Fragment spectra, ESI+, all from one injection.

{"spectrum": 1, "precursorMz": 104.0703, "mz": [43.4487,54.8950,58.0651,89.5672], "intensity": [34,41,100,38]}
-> Ion formula C4H10NO2+; adduct and structure open. RT 13.2 min. Collision energy 50.

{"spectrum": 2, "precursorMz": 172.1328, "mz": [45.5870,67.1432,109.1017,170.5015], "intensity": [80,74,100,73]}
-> Ion formula C9H18NO2+; adduct and structure open. A better scan would help confirm this. Some main peaks are unassigned, so the spectrum may be mixed. RT 13.2 min. Collision energy 50.

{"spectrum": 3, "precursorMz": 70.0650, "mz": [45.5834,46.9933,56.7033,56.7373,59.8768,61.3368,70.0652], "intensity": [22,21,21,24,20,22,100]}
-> Tentative composition C4H8N+. A better scan would help confirm this. Some main peaks are unassigned, so the spectrum may be mixed. RT 13.2 min. Collision energy 50.

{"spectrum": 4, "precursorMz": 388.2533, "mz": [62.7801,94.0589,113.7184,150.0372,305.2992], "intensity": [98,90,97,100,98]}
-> Tentative composition C16H38NO9+. A better scan would help confirm this. Some main peaks are unassigned, so the spectrum may be mixed. RT 13.2 min. Collision energy 50.

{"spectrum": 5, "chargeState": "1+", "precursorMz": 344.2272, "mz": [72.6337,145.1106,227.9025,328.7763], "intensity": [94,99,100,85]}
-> Tentative composition C14H34NO8+. A better scan would help confirm this. Some main peaks are unassigned, so the spectrum may be mixed. RT 13.2 min. Collision energy 50.

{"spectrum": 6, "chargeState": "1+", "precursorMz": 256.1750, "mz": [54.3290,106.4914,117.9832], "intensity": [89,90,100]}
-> Tentative composition C10H26NO6+. This ion alone may not settle the call. Some main peaks are unassigned, so the spectrum may be mixed. RT 13.2 min. Collision energy 50.

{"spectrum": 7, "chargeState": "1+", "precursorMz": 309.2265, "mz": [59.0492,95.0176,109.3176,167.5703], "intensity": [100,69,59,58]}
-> Tentative composition C15H33O6+. A better scan would help confirm this. Some main peaks are unassigned, so the spectrum may be mixed. RT 13.2 min. Collision energy 50.

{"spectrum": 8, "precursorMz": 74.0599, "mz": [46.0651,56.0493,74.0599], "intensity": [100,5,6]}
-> Tentatively Dimethylformamide, CN(C)C=O (C3H7NO, [M+H]+). The spectrum may be mixed. RT 13.2 min. Collision energy 50.
Candidates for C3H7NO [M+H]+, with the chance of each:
- Dimethylformamide, CN(C)C=O 0.53
- N-Methylacetamide, CNC(C)=O 0.13
- Aminoacetone, CC(=O)CN 0.04
- Propanamide, CCC(N)=O 0.03
- other 0.27
Fragment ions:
- 46.0651 C2H8N+ loss of CO
- 56.0493 C3H6N+ loss of H2O
- 74.0599 C3H8NO+ precursor

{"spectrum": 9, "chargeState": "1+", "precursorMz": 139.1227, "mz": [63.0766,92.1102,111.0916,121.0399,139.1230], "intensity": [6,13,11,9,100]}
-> Ion formula C8H15N2+; adduct and structure open. A better scan would help confirm this. RT 13.2 min. Collision energy 50.

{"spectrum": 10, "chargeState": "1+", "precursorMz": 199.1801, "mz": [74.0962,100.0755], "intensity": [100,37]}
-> C11H23N2O+; most likely C11H22N2O as [M+H]+. No structure assigned. Likely class: Organic carbonic acids and derivatives. RT 13.2 min. Collision energy 50.
Candidates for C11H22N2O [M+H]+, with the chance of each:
- 3-cyclohexyl-1,1-diethylurea, CCN(CC)C(=O)NC1CCCCC1 0.22
- other 0.78
Fragment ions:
- 74.0962 C4H12N+ loss of C7H11NO
- 100.0755 C5H10NO+ loss of C6H13N

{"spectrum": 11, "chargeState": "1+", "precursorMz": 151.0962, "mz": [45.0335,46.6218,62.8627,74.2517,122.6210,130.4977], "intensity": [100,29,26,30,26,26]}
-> Ion formula C6H15O4+; adduct and structure open. A better scan would help confirm this. Some main peaks are unassigned, so the spectrum may be mixed. RT 13.2 min. Collision energy 50.

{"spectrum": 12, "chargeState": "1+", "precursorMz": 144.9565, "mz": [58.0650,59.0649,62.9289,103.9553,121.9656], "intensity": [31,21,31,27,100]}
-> Reads as inorganic or metal-containing ion. RT 13.2 min. Collision energy 50.

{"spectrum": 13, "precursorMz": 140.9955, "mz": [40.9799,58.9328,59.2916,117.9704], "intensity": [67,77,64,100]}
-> Reads as inorganic or metal-containing ion. A better scan would help confirm this. RT 13.2 min. Collision energy 50.

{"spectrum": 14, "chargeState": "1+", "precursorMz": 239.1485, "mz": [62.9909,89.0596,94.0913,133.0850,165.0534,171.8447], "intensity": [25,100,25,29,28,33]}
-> Tentatively pentaethylene glycol, OCCOCCOCCOCCOCCO (C10H22O6, [M+H]+). RT 13.2 min. Collision energy 50.
Candidates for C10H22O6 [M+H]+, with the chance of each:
- pentaethylene glycol, OCCOCCOCCOCCOCCO 0.51
- other 0.49
Fragment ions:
- 89.0596 C4H9O2+ loss of C6H14O4
- 133.0850 C6H13O3+ loss of C4H10O3

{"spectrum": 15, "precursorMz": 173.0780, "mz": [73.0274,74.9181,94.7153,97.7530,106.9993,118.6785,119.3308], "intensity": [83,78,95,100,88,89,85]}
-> Ion formula C6H14NaO4+; adduct and structure open. This ion alone may not settle the call. Some main peaks are unassigned, so the spectrum may be mixed. RT 13.2 min. Collision energy 50.

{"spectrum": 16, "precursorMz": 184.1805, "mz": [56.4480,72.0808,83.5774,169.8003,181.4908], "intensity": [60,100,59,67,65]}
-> Ion formula C10H22N3+; adduct and structure open. A better scan would help confirm this. Some main peaks are unassigned, so the spectrum may be mixed. RT 13.2 min. Collision energy 50.

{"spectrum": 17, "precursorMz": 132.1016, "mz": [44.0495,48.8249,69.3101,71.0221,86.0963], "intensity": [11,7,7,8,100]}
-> C6H14NO2+; most likely C6H13NO2 as [M+H]+. No structure assigned. Likely class: Carboxylic acids and derivatives. RT 13.2 min. Collision energy 50.
Candidates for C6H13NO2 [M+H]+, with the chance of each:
- Isoleucine, CCC(C)C(N)C(=O)O 0.26
- Leucine, CC(C)CC(N)C(=O)O 0.04
- other 0.70
Fragment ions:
- 44.0495 C2H6N+ loss of C4H8O2
- 86.0963 C5H12N+ loss of CH2O2

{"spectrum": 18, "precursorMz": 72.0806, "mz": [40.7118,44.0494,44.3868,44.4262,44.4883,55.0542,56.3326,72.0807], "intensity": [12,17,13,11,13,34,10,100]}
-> C4H10N+; most likely C4H9N as [M+H]+. No structure assigned. RT 13.2 min. Collision energy 50.

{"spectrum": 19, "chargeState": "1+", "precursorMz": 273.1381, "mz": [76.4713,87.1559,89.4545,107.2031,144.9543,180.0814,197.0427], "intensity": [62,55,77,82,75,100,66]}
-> Tentative composition C19H17N2+. A better scan would help confirm this. Some main peaks are unassigned, so the spectrum may be mixed. The spectrum may be mixed. RT 13.2 min. Collision energy 50.

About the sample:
MS platform: Thermo Orbitrap Exploris 240
Run details: run type: blank
Dataset: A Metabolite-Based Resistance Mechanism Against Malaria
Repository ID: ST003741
